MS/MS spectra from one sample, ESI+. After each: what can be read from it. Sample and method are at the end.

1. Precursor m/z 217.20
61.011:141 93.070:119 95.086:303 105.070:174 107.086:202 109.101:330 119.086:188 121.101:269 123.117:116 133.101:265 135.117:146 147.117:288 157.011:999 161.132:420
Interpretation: Formula: undetermined. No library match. It comes off at 277 s.

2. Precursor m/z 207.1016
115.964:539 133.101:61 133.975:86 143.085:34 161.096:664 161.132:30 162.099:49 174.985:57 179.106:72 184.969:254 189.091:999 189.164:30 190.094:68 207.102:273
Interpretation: Fragments with one fitting formula: 161.096 C11H13O+, 133.101 C10H13+. Formula: undetermined. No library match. It comes off at 288 s.

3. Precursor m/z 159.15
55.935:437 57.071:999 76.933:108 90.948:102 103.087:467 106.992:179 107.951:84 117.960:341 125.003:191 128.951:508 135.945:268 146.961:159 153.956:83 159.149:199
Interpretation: Fragments with one fitting formula: 103.087 C4H11N2O+. Formula: undetermined. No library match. It comes off at 271 s.

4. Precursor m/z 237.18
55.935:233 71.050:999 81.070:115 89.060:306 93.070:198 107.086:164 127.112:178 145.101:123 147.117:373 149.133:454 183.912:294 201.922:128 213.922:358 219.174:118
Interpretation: Fragments with one fitting formula: 89.060 C4H9O2+. Formula: undetermined. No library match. It comes off at 275 s.

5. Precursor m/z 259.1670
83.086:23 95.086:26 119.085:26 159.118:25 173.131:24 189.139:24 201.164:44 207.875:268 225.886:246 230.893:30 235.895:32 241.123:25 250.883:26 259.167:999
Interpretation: Fragments with one fitting formula: 95.086 C7H11+, 83.086 C6H11+. Formula: undetermined. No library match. It comes off at 288 s.

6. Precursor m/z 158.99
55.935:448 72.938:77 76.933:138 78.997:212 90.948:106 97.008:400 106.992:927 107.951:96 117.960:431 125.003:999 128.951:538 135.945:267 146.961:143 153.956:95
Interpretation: Reads as inorganic or metal-containing ion. It comes off at 281 s.

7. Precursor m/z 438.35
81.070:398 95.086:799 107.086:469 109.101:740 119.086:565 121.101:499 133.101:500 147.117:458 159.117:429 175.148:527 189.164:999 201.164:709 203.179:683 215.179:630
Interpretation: Fragments with one fitting formula: 159.117 C12H15+, 147.117 C11H15+, 133.101 C10H13+, 121.101 C9H13+, 119.086 C9H11+, 109.101 C8H13+, 107.086 C8H11+, 95.086 C7H11+, 81.070 C6H9+. Formula: undetermined. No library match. It comes off at 282 s.

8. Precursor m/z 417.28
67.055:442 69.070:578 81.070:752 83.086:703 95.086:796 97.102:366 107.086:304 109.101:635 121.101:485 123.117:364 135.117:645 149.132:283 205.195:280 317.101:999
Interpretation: Fragments with one fitting formula: 135.117 C10H15+, 123.117 C9H15+, 121.101 C9H13+, 109.101 C8H13+, 107.086 C8H11+, 97.102 C7H13+, 95.086 C7H11+, 83.086 C6H11+, 81.070 C6H9+, 69.070 C5H9+, 67.055 C5H7+. Formula: undetermined. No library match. It comes off at 270 s.

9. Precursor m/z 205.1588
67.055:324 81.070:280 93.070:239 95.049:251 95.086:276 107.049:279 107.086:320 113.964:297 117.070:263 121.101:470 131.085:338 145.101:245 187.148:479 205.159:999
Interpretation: Fragments with one fitting formula: 145.101 C11H13+, 121.101 C9H13+, 117.070 C9H9+, 107.086 C8H11+, 107.049 C7H7O+, 95.086 C7H11+, 95.049 C6H7O+, 93.070 C7H9+, 81.070 C6H9+, 67.055 C5H7+. Formula: undetermined. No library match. It comes off at 278 s.

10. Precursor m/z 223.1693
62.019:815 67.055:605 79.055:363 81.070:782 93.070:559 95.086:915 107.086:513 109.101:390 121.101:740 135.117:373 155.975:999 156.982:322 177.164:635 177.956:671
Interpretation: Fragments with one fitting formula: 135.117 C10H15+, 121.101 C9H13+, 109.101 C8H13+, 107.086 C8H11+, 95.086 C7H11+, 93.070 C7H9+, 81.070 C6H9+, 79.055 C6H7+, 67.055 C5H7+. Formula: undetermined. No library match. It comes off at 277 s.

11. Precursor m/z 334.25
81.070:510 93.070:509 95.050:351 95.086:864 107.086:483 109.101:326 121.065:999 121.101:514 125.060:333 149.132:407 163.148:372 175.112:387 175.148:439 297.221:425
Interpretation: Fragments with one fitting formula: 163.148 C12H19+, 149.132 C11H17+, 125.060 C7H9O2+, 121.101 C9H13+, 121.065 C8H9O+, 109.101 C8H13+, 107.086 C8H11+, 95.086 C7H11+, 95.050 C6H7O+, 93.070 C7H9+, 81.070 C6H9+. Formula: undetermined. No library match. It comes off at 275 s.

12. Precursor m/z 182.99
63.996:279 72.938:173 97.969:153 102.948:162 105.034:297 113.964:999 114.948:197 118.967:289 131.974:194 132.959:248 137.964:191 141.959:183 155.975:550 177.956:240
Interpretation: Reads as inorganic or metal-containing ion. It comes off at 281 s.

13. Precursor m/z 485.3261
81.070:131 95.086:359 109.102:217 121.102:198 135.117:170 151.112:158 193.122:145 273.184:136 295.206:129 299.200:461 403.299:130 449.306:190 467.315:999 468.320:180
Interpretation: Fragments with one fitting formula: 151.112 C10H15O+, 135.117 C10H15+, 121.102 C9H13+, 109.102 C8H13+, 95.086 C7H11+, 81.070 C6H9+. Formula: undetermined. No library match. It comes off at 275 s.

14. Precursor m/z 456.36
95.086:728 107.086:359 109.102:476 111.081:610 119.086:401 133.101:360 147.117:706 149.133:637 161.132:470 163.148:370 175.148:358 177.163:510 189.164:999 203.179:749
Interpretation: Fragments with one fitting formula: 163.148 C12H19+, 149.133 C11H17+, 147.117 C11H15+, 133.101 C10H13+, 119.086 C9H11+, 111.081 C7H11O+, 109.102 C8H13+, 107.086 C8H11+, 95.086 C7H11+. Formula: undetermined. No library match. It comes off at 282 s.

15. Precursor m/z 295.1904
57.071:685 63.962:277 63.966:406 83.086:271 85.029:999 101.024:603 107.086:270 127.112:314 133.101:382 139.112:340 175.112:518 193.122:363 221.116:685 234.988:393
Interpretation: Fragments with one fitting formula: 139.112 C9H15O+, 133.101 C10H13+, 127.112 C8H15O+, 107.086 C8H11+, 101.024 C4H5O3+, 85.029 C4H5O2+, 83.086 C6H11+. Formula: undetermined. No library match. It comes off at 287 s.

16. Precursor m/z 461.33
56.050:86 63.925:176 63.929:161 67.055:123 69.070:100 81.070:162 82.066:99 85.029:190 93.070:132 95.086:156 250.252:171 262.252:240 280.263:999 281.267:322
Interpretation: Fragments with one fitting formula: 95.086 C7H11+, 93.070 C7H9+, 85.029 C4H5O2+, 82.066 C5H8N+, 81.070 C6H9+, 69.070 C5H9+, 67.055 C5H7+. Formula: undetermined. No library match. It comes off at 270 s.

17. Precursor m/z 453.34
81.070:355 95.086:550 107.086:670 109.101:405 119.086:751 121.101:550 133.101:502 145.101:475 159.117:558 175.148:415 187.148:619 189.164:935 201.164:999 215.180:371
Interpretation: Fragments with one fitting formula: 159.117 C12H15+, 145.101 C11H13+, 133.101 C10H13+, 121.101 C9H13+, 119.086 C9H11+, 109.101 C8H13+, 107.086 C8H11+, 95.086 C7H11+, 81.070 C6H9+. Formula: undetermined. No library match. It comes off at 272 s.

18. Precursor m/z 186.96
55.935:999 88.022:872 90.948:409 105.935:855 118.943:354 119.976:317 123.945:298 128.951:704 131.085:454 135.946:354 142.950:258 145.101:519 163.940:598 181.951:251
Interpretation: Reads as inorganic or metal-containing ion. It comes off at 289 s.

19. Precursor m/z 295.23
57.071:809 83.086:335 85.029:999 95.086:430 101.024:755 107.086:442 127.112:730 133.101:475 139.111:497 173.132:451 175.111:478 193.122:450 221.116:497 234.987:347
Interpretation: Fragments with one fitting formula: 95.086 C7H11+, 85.029 C4H5O2+, 83.086 C6H11+. Formula: undetermined. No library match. It comes off at 287 s.

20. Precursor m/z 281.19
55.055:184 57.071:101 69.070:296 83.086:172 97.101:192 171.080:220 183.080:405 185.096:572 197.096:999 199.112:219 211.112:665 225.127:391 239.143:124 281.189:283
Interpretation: Fragments with one fitting formula: 171.080 C12H11O+, 97.101 C7H13+, 83.086 C6H11+, 69.070 C5H9+. Formula: undetermined. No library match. It comes off at 289 s.

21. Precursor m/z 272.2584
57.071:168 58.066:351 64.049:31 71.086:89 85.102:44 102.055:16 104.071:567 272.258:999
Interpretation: Fragments with one fitting formula: 104.071 C4H10NO2+, 85.102 C6H13+, 71.086 C5H11+. Formula: undetermined. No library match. It comes off at 270 s.

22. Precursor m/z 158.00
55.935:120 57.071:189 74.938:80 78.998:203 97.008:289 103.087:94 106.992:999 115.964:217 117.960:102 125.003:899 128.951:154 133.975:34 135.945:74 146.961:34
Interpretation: Reads as inorganic or metal-containing ion. A better scan would help confirm this. It comes off at 272 s.

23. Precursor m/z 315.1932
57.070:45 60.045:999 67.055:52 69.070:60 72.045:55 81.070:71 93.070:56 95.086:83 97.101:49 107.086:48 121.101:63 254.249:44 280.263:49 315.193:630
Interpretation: Fragments with one fitting formula: 95.086 C7H11+, 93.070 C7H9+, 81.070 C6H9+, 72.045 C3H6NO+. Formula: undetermined. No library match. It comes off at 283 s.

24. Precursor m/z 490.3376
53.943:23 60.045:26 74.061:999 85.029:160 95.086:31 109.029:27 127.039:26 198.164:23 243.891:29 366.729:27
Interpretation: Fragments with one fitting formula: 85.029 C4H5O2+, 74.061 C3H8NO+. Formula: undetermined. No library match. It comes off at 289 s.

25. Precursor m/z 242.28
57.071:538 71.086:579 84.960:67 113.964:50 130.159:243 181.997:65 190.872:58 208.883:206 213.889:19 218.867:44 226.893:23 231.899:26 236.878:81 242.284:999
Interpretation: Formula: undetermined. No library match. It comes off at 270 s.

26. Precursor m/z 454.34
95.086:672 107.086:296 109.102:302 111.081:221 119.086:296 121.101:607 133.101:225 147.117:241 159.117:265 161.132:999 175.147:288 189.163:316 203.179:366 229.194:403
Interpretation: Composition C30H45O3+; not identified further. What was isolated is the M+1 isotope of that ion. It comes off at 287 s.

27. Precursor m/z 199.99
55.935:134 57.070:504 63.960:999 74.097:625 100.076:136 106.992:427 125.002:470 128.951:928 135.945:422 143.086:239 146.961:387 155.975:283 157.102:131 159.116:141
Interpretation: Probably not a sample metabolite as such: iron adduct ion, FeC4H13O3Cl+. It comes off at 280 s.

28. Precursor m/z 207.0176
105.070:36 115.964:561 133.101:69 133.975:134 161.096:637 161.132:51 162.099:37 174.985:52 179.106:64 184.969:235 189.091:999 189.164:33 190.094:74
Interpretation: Formula: undetermined. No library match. It comes off at 288 s.

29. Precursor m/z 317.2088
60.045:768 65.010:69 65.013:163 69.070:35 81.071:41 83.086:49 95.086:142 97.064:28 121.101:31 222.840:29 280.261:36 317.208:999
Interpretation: Fragments with one fitting formula: 95.086 C7H11+, 83.086 C6H11+, 81.071 C6H9+. Formula: undetermined. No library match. It comes off at 288 s.

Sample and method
Species: Euphorbiaceae
Acquired on: Q-Exactive Plus
Preparation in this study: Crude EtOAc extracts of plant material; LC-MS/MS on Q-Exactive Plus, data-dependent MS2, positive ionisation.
This injection: setting: New Caledonia; material: plant crude extract; method: Q-Exactive Plus, ddMS2, positive mode; extract: ethyl acetate
Data set: New Caledonian Euphorbiaceae part2
